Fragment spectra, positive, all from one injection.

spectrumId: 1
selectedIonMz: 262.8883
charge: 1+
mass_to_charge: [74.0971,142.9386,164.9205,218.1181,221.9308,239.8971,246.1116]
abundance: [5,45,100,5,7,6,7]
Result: Reads as inorganic or metal-containing ion. Retention time: 52 s.

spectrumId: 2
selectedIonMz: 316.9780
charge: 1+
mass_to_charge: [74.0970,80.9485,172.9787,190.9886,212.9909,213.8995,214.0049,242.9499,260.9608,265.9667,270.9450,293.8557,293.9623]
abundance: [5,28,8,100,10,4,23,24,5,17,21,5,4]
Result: Reads as inorganic or metal-containing ion. Retention time: 52 s.

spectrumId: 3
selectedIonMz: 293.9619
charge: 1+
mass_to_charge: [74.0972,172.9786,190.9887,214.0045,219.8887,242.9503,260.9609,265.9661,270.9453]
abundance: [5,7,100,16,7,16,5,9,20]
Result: Reads as inorganic or metal-containing ion. Retention time: 53 s.

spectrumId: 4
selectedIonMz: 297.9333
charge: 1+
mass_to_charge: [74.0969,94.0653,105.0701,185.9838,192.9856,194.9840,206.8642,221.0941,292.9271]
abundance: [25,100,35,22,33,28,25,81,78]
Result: Reads as inorganic or metal-containing ion. This scan alone may not settle the call. Retention time: 53 s.

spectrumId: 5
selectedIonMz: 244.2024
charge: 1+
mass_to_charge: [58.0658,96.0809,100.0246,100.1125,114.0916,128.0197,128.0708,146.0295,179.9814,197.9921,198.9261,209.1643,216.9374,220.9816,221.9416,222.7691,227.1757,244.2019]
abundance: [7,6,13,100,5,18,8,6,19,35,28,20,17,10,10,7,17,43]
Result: Ion formula probably C12H26N3O2+. This ion alone may not settle the call. Retention time: 53 s.

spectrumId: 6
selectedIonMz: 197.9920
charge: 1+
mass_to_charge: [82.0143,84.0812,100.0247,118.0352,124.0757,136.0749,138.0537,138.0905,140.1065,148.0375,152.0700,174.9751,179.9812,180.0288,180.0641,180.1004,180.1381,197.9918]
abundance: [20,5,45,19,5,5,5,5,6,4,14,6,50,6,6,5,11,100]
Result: Losses from the precursor: H2O to 179.9812, SO3 to 118.0352. Retention time: 54 s.

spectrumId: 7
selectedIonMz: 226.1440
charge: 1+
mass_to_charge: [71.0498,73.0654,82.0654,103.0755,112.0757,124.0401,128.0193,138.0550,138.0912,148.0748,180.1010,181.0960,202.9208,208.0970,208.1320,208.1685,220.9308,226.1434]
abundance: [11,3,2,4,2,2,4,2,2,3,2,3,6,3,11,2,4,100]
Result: Likely formula C12H19NO3 ([M+H]+, ion C12H20NO3+). Retention time: 54 s.

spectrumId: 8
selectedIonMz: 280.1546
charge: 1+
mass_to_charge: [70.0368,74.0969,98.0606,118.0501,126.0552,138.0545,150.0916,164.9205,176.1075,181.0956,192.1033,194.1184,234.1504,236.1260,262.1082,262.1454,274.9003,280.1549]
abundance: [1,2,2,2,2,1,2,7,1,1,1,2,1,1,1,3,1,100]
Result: Ion formula probably C15H22NO4+. Retention time: 55 s.
Assigned peaks: 74.0969 C4H12N+ | 98.0606 C5H8NO+ | 118.0501 C4H8NO3+ | 126.0552 C6H8NO2+ | 138.0545 C7H8NO2+ | 150.0916 C9H12NO+ | 176.1075 C11H14NO+ | 192.1033 C11H14NO2+ (loss of C4H8O2) | 194.1184 C11H16NO2+ (loss of C4H6O2) | 234.1504 C14H20NO2+ (loss of CH2O2) | 262.1454 C15H20NO3+ (loss of H2O) | 280.1549 C15H22NO4+ (precursor)

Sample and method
Source given for the study: environmental samples
MS platform: Q Exactive
Material: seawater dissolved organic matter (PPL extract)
Method: LC-MS/MS positive mode, Q Exactive
Setting: CTD cast seawater
Data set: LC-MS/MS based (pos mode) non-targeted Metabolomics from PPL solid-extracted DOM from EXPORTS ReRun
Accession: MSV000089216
